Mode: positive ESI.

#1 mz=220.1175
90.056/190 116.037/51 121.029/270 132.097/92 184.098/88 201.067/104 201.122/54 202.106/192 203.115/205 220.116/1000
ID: Ion C9H18NO5+, likely [M+H]+ of C9H17NO5; structure open. Eluted at 56 s.

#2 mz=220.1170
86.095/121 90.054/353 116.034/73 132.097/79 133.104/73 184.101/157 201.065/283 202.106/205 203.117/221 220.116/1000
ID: The ion is C9H18NO5+. Eluted at 57 s.

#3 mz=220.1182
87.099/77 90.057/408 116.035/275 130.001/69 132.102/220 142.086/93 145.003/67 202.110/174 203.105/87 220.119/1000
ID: Small ions: 132.102 C6H14NO2+, 116.035 C4H6NO3+. No confident formula. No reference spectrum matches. Eluted at 61 s.

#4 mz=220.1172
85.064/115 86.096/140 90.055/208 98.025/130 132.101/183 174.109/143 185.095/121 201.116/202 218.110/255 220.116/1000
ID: Ion C9H18NO5+, likely [M+H]+ of C9H17NO5; structure open. Eluted at 62 s.

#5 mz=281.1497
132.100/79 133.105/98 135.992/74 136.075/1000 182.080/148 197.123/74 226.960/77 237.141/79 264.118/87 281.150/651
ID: Ion C14H21N2O4+, likely [M+H]+ of C14H20N2O4; structure open. Confidence 0.87. Eluted at 76 s.
Peaks:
  m/z 136.075 C8H10NO+ (C6H11NO3 lost)
  m/z 182.080 C9H12NO3+ (C5H9NO lost)
  m/z 281.150 C14H21N2O4+ (precursor)

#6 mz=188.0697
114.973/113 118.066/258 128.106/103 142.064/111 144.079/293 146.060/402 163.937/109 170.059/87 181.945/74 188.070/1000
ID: The ion is C11H10NO2+. Eluted at 86 s.

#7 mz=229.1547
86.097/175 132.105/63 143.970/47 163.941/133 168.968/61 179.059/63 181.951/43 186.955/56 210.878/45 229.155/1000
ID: The ion is C11H21N2O3+. A better scan would help confirm this. Eluted at 86 s.

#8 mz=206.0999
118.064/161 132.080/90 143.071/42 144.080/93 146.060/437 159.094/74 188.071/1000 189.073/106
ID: Small ions: 144.080 C10H10N+, 132.080 C9H10N+. No confident formula. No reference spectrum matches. Eluted at 86 s.

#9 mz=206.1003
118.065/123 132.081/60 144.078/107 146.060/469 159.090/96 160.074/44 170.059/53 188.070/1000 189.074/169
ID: Small ions: 132.081 C9H10N+, 118.065 C8H8N+. No confident formula. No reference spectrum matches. Eluted at 87 s.

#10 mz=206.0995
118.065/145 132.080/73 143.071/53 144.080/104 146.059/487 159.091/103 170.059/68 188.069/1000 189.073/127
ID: Small ions: 144.080 C10H10N+, 132.080 C9H10N+, 118.065 C8H8N+. No confident formula. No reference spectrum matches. Eluted at 88 s.

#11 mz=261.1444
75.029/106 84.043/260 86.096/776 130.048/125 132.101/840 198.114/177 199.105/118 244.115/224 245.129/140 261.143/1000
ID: [M+H]+ of C11H20N2O5; a weak lead is gamma-Glutamylleucine, CC(C)CC(NC(=O)CCC(N)C(=O)O)C(=O)O or something close to it. Likely class: Carboxylic acids and derivatives. Confidence 0.58. Eluted at 93 s.
Possible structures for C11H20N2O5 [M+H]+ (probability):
  0.42 gamma-Glutamylleucine, CC(C)CC(NC(=O)CCC(N)C(=O)O)C(=O)O
  0.23 gamma-Glu-Ile, CCC(C)C(NC(=O)CCC(N)C(=O)O)C(=O)O
  0.08 2-[[(4S)-4-amino-4-carboxybutanoyl]amino]hexanoic acid, CCCCC(NC(=O)CCC(N)C(=O)O)C(=O)O
  0.04 Glu-Leu, CC(C)CC(NC(=O)C(N)CCC(=O)O)C(=O)O
  0.23 none of these
Peaks:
  m/z 86.096 C5H12N+ (C6H9NO5 lost)
  m/z 132.101 C6H14NO2+ (C5H7NO3 lost)
  m/z 261.143 C11H21N2O5+ (precursor)

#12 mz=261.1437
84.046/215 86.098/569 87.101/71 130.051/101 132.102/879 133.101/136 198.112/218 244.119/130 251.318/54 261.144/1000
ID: [M+H]+ of C11H20N2O5; a weak lead is gamma-Glutamylleucine, CC(C)CC(NC(=O)CCC(N)C(=O)O)C(=O)O or something close to it. Likely class: Carboxylic acids and derivatives. A better scan would help confirm this. Confidence 0.54. Eluted at 94 s.
Possible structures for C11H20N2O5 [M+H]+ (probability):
  0.38 gamma-Glutamylleucine, CC(C)CC(NC(=O)CCC(N)C(=O)O)C(=O)O
  0.19 gamma-Glu-Ile, CCC(C)C(NC(=O)CCC(N)C(=O)O)C(=O)O
  0.05 2-[[(4S)-4-amino-4-carboxybutanoyl]amino]hexanoic acid, CCCCC(NC(=O)CCC(N)C(=O)O)C(=O)O
  0.38 none of these
Peaks:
  m/z 132.102 C6H14NO2+ (C5H7NO3 lost)
  m/z 133.101 C10H13+ (CH8N2O5 lost)
  m/z 198.112 C10H16NO3+ (CH5NO2 lost)
  m/z 261.144 C11H21N2O5+ (precursor)

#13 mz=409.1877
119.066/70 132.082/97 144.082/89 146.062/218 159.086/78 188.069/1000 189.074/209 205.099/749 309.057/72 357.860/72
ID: Ion formula probably C22H25N4O4+. A better scan would help confirm this. Eluted at 95 s.

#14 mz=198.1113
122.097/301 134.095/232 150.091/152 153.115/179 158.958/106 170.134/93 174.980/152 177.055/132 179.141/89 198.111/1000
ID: Precursor loses CH2O2 + H2O to 134.095. Small ions: 150.091 C9H12NO+. No confident formula. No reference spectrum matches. Eluted at 100 s.

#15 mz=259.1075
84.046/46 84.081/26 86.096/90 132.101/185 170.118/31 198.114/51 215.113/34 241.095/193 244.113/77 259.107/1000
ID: Ion C14H15N2O3+, likely [M+H]+ of C14H14N2O3; structure open. Eluted at 100 s.

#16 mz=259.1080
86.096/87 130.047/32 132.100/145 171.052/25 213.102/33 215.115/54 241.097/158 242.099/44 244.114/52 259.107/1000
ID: Ion formula probably C14H15N2O3+. Eluted at 101 s.

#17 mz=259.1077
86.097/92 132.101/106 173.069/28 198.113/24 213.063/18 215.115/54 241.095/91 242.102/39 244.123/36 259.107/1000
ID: Ion formula probably C14H15N2O3+. Eluted at 102 s.

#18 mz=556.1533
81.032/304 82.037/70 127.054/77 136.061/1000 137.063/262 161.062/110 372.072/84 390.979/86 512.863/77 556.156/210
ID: Ion formula probably C20H27N7O10P+. Confidence 0.51. Eluted at 102 s.
Possible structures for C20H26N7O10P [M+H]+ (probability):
  0.29 Cc1cn(C2CC(OP(=O)(O)OCC3OC(n4cnc5c(N)ncnc54)CC3O)C(CO)O2)c(=O)[nH]c1=O
  0.08 Cc1cn(C2CC(O)C(COP(=O)(O)OC3CC(n4cnc5cnc(N)nc54)OC3CO)O2)c(=O)[nH]c1=O
  0.07 Cc1cn(C2CC(O)C(COP(=O)(O)OC3CC(n4cnc5c(N)ncnc54)OC3CO)O2)c(=O)[nH]c1=O
  0.56 none of these
Peaks:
  m/z 81.032 C3H3N3+•
  m/z 127.054 C10H7+
  m/z 556.156 C20H27N7O10P+ (precursor)

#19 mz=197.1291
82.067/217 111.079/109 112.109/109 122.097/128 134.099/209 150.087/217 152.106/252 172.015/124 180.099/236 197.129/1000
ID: Ion formula probably C10H17N2O2+. A better scan would help confirm this. Eluted at 104 s.

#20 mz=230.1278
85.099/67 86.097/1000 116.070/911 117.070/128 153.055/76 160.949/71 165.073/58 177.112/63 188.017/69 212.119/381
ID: Small ions: 117.070 C9H9+, 86.097 C5H12N+. Possible markers: 86.097 (leucine or isoleucine immonium). No confident formula. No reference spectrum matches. Eluted at 104 s.

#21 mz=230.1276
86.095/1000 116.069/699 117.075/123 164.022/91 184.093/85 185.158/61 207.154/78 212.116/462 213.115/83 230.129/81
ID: Precursor loses H2O to 212.116. No confident formula. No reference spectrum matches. Eluted at 105 s.

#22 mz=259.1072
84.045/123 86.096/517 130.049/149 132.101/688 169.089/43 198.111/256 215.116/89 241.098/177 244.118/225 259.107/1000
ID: Ion formula probably C14H15N2O3+. A better scan would help confirm this. Eluted at 106 s.

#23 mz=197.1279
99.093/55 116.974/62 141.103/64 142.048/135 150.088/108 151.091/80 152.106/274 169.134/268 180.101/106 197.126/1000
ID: Ion formula probably C10H17N2O2+. Eluted at 106 s.

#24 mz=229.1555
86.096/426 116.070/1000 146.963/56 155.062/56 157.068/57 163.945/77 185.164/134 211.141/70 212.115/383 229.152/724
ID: Ranked ion formulas (unconfirmed): C11H21N2O3+, score 0.56. If right, neutral C11H20N2O3, [M+H]+. Under C11H21N2O3+: fragments: 185.164 C10H21N2O+, 116.070 C5H10NO2+, 86.096 C5H12N+. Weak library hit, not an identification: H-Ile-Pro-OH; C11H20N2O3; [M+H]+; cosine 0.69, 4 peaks. Eluted at 106 s.

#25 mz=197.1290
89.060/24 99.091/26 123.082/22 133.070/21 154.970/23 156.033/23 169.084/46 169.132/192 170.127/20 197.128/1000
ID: Ion formula probably C10H17N2O2+. A better scan would help confirm this. Eluted at 107 s.

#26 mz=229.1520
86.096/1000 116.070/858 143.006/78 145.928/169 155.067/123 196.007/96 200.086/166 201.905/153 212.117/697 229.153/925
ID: Small ions: 86.096 C5H12N+. Possible markers: 86.096 (leucine or isoleucine immonium). No confident formula. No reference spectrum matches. Eluted at 107 s.

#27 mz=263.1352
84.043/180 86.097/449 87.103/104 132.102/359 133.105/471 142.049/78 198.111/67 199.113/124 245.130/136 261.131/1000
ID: Ion formula probably C12H20N2NaO3+. This ion alone may not settle the call. Eluted at 109 s.

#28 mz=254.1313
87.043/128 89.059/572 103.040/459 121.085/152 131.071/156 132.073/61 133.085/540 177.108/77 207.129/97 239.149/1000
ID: No confident formula. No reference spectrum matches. Eluted at 110 s.

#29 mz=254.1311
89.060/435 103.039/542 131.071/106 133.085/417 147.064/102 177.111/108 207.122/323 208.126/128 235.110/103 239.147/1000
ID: No confident formula. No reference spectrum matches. Eluted at 111 s.

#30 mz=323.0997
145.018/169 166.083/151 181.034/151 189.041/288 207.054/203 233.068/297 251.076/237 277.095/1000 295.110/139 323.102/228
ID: Reads as metal adduct ion. Confidence 0.51. Eluted at 111 s.

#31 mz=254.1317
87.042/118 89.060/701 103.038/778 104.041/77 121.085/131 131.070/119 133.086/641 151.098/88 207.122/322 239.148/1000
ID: No confident formula. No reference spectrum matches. Eluted at 112 s.

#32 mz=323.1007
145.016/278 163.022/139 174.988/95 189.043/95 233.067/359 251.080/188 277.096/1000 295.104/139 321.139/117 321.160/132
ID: Ion C18H15N2O4+, likely [M+H]+ of C18H14N2O4; structure open. A better scan would help confirm this. Confidence 0.76. Eluted at 112 s.
Peaks:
  m/z 233.067 C12H11NO4+•
  m/z 251.080 C15H11N2O2+ (C3H4O2 lost)
  m/z 277.096 C17H13N2O2+ (CH2O2 lost)

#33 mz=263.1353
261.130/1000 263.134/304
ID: Ion formula probably C12H20N2NaO3+. This ion alone may not settle the call. Eluted at 112 s.

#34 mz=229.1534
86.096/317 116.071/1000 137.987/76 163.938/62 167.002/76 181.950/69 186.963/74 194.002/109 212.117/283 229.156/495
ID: Ion C11H21N2O3+, likely [M+H]+ of C11H20N2O3; structure open. A better scan would help confirm this. Confidence 0.87. Eluted at 113 s.
Peaks:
  m/z 86.096 C5H12N+ (C6H9NO3 lost)
  m/z 116.071 C5H10NO2+ (C6H11NO lost)
  m/z 229.156 C11H21N2O3+ (precursor)

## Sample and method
Source: Homo sapiens
Instrument: maXis
Study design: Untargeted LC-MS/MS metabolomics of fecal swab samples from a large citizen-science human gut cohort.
Clinical group: unhealthy (not otherwise specified)
Extract: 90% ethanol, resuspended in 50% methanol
Material: feces
Title: AmericanGut3K dataset
Keywords: Fecal
